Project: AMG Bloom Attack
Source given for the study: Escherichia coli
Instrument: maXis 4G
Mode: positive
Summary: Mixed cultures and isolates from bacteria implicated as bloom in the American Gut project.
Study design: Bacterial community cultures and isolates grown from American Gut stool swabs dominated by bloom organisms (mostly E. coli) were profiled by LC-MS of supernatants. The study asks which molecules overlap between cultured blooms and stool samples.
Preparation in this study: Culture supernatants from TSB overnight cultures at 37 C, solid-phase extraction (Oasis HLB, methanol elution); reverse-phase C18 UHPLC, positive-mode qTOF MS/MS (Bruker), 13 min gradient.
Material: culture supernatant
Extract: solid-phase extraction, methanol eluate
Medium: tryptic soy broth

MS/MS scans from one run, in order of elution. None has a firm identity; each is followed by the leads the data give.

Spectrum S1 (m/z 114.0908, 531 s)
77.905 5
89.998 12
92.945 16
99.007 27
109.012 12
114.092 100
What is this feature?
Composition C6H12NO+; not identified further. A better scan would help confirm this.

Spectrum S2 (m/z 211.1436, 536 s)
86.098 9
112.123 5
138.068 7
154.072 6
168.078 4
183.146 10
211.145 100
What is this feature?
Ion formula probably C11H19N2O2+.

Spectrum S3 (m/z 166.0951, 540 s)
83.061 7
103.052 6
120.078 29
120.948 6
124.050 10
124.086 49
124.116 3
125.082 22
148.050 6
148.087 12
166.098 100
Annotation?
Likely formula C8H11N3O ([M+H]+, ion C8H12N3O+).
Peaks: m/z 83.061 C4H7N2+ (C4H5NO lost); m/z 124.050 C5H6N3O+ (C3H6 lost); m/z 124.086 C6H10N3+ (C2H2O lost); m/z 148.087 C8H10N3+ (H2O lost); m/z 166.098 C8H12N3O+ (precursor)

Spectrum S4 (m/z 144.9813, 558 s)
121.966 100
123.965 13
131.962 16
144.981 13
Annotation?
Likely inorganic or metal-containing ion.

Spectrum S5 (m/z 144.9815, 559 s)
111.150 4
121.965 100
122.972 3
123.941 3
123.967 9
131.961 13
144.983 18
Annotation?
Likely inorganic or metal-containing ion.

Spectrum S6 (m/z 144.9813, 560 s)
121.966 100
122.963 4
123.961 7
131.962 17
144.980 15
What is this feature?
Likely inorganic or metal-containing ion.

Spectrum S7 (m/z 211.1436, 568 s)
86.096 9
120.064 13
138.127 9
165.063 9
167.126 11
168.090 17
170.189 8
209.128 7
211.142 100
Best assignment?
Composition C11H19N2O2+; not identified further. A better scan would help confirm this.

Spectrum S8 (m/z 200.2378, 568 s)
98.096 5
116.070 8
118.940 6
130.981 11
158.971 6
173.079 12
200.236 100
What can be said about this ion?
Ion formula probably C13H30N+.

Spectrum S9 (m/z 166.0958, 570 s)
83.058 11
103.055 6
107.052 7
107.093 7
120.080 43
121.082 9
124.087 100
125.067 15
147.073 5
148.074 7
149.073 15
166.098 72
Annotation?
Likely formula C8H11N3O ([M+H]+, ion C8H12N3O+). A better scan would help confirm this.
Peaks: m/z 124.087 C6H10N3+ (C2H2O lost); m/z 166.098 C8H12N3O+ (precursor)

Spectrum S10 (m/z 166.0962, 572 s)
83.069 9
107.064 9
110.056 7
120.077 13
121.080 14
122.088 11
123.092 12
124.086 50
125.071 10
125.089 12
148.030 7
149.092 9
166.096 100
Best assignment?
Ion formula probably C8H12N3O+. A better scan would help confirm this.

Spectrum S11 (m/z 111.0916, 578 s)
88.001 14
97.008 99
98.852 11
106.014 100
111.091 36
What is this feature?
Ion formula probably C6H11N2+. Much of the strong signal is not assigned to this ion.

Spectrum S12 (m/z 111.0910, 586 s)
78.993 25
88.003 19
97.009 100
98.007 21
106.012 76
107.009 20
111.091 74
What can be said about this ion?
Ion formula probably C6H11N2+. A better scan would help confirm this. Much of the strong signal is not assigned to this ion.

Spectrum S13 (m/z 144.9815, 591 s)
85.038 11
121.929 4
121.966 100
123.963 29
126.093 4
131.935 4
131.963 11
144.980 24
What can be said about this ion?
Likely inorganic or metal-containing ion.

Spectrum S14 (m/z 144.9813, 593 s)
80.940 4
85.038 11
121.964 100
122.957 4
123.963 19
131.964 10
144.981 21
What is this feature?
Likely inorganic or metal-containing ion.

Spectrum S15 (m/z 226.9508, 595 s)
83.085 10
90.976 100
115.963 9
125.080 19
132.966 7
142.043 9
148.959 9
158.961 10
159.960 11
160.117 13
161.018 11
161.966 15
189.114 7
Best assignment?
Reads as salt cluster ion (C3H3O6Na4+). A better scan would help confirm this.
